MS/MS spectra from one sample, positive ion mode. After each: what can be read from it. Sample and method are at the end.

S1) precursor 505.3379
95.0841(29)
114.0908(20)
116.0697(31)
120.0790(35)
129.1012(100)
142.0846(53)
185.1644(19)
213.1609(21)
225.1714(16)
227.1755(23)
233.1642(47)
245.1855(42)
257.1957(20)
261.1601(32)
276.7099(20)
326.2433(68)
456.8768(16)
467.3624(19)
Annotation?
Likely formula C27H44N4O5 ([M+H]+, ion C27H45N4O5+). This scan alone may not settle the call. Retention time: 7.1 min.
Peak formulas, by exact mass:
95.0841 C7H11+
114.0908 C6H12NO+
116.0697 C5H10NO2+
120.0790 C8H10N+
142.0846 C7H12NO2+
185.1644 C10H21N2O+
213.1609 C16H21+
233.1642 C14H21N2O+
257.1957 C12H25N4O2+

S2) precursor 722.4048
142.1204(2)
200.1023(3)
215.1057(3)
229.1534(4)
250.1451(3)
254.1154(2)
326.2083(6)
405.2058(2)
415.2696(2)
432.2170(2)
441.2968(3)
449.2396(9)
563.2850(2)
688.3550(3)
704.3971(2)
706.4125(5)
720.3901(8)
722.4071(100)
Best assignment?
No formula scored well. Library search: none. Retention time: 7.2 min.

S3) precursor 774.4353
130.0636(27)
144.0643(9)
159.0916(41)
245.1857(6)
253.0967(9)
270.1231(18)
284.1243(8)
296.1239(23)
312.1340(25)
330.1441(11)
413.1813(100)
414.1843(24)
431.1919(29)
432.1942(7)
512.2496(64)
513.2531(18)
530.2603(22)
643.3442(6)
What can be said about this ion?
Likely formula C38H59N7O10 ([M+H]+, ion C38H60N7O10+). Retention time: 7.2 min.
Peak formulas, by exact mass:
130.0636 C9H8N+
144.0643 C6H10NO3+
159.0916 C10H11N2+

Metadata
Species: Xenorhabdus
Instrument: impact
Preparation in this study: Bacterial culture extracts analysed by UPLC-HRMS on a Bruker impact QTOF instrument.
Project: Xenorhabdus Photorhabdus GoetheUni
